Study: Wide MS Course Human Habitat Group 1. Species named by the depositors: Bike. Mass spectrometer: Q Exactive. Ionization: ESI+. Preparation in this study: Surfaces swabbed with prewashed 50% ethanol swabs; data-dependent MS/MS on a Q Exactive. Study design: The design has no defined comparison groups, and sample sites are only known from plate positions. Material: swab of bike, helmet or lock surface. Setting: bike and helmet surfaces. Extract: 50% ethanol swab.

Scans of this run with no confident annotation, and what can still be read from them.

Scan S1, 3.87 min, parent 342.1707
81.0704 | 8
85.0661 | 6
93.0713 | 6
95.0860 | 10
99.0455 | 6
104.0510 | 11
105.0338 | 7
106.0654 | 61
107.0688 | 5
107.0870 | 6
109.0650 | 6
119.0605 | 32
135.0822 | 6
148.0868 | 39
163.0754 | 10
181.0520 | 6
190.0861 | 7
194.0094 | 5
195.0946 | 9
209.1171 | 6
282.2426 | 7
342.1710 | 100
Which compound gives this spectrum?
Small ions: 148.0868 C8H10N3+, 119.0605 C7H7N2+, 109.0650 C7H9O+, 106.0654 C7H8N+, 95.0860 C7H11+, 81.0704 C6H9+.

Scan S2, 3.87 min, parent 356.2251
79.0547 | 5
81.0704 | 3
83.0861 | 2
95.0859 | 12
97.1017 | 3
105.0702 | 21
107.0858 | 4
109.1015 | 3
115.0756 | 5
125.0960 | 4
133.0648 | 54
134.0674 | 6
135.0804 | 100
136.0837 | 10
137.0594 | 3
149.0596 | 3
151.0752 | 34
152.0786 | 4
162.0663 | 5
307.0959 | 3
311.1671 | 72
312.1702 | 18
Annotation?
Precursor loses C2H7N to 311.1671. Ranked ion formulas (unconfirmed): C19H34NO3S+, score 0.64. Top candidate: [M+H]+ of C19H33NO3S. Assuming C19H34NO3S+: fragments: 311.1671 C17H27O3S+, 151.0752 C9H11O2+, 135.0804 C9H11O+, 133.0648 C9H9O+, 125.0960 C8H13O+, 115.0756 C6H11O2+, 105.0702 C8H9+, 95.0859 C7H11+, 79.0547 C6H7+.

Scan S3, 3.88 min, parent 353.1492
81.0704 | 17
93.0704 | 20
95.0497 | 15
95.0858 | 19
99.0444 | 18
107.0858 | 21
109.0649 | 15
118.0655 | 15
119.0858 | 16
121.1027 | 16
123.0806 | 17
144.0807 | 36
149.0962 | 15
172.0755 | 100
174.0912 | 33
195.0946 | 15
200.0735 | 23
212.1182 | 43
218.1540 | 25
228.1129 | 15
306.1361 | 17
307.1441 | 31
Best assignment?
C20H21N2O4+; most likely C20H20N2O4 as [M+H]+. No structure assigned. Estimated probability 0.83.
Annotated peaks: 81.0704 C6H9+; 93.0704 C7H9+; 95.0497 C6H7O+; 95.0858 C7H11+; 99.0444 C5H7O2+; 107.0858 C8H11+; 109.0649 C7H9O+; 118.0655 C8H8N+; 119.0858 C9H11+; 123.0806 C8H11O+; 144.0807 C10H10N+; 149.0962 C10H13O+; 172.0755 C11H10NO+; 174.0912 C11H12NO+; 306.1361 C19H18N2O2+•; 307.1441 C19H19N2O2+ loss of CH2O2
